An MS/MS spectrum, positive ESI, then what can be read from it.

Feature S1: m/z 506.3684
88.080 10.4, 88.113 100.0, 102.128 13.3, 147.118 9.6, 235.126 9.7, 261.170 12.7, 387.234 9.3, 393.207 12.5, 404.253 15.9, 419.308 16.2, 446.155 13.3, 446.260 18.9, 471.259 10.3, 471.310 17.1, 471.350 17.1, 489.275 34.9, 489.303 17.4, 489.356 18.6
Fragments with one fitting formula: 147.118 C11H15+, 102.128 C6H16N+, 88.113 C5H14N+. RT 0.7 min.

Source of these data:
Source: Mus musculus
Genotype: db/db
Health: diabetic
Enos background: +/+
Material: plasma
Title: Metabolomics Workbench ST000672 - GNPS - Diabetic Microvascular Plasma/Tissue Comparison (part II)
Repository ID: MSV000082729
